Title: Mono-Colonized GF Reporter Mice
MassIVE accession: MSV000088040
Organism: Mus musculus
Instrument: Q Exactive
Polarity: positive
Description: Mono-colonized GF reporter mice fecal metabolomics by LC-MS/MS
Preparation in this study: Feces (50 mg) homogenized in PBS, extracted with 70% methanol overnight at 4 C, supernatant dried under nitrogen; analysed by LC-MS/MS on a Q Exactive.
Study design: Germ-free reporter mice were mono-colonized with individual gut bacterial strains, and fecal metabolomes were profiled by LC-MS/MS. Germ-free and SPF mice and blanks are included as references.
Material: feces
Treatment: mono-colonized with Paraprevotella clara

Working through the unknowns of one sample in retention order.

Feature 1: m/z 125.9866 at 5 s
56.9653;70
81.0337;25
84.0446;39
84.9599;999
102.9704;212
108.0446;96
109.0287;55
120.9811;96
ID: Likely calcium adduct ion: CaC3H4NO2+.

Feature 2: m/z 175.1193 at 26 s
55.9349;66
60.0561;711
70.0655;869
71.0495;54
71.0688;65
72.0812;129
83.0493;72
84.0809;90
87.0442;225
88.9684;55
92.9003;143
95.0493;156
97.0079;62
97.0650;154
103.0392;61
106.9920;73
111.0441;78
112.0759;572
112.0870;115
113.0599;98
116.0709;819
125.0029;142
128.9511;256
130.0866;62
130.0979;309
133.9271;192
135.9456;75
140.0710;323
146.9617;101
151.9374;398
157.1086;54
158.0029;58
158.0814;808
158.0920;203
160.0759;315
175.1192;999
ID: [M+H]+ of C6H14N4O2; best candidate, uncertain: Arginine, NC(N)=NCCCC(N)C(=O)O.

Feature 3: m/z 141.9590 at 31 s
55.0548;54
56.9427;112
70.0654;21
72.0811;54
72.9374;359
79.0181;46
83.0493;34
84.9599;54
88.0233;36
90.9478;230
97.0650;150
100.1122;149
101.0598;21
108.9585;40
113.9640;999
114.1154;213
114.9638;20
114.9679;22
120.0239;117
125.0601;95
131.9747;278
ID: Reads as inorganic or metal-containing ion.

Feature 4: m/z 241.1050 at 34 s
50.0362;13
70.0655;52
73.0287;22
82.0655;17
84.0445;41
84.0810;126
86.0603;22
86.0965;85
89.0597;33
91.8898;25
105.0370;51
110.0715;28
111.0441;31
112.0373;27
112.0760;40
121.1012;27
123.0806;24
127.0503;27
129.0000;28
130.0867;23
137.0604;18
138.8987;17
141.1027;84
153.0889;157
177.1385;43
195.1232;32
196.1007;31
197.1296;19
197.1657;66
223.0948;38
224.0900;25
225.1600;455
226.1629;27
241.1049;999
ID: Low-mass fragments fit 112.0760 C6H10NO+, 110.0715 C5H8N3+, 89.0597 C4H9O2+, 86.0965 C5H12N+, 84.0810 C5H10N+, 84.0445 C4H6NO+, 70.0655 C4H8N+.

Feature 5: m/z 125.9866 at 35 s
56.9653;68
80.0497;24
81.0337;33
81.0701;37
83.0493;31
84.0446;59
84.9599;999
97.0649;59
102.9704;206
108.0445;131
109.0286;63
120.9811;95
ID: Likely calcium adduct ion: CaC3H4NO2+.

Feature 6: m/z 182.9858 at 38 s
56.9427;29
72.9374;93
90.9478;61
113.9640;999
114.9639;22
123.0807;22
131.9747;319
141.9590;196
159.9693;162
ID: Reads as inorganic or metal-containing ion.

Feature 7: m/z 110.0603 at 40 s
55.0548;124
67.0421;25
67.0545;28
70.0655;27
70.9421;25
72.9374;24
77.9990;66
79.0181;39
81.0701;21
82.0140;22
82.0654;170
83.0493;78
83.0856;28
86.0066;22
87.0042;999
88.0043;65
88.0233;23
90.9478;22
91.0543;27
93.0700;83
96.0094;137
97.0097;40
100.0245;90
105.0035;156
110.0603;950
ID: Best ion formula, uncertain: C6H8NO+. May be an in-source fragment. Some main peaks are unassigned, so the spectrum may be mixed.

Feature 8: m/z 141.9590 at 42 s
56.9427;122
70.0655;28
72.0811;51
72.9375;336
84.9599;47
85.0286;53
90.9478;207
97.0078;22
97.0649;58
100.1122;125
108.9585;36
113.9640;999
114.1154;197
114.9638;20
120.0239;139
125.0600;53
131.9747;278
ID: Reads as inorganic or metal-containing ion.
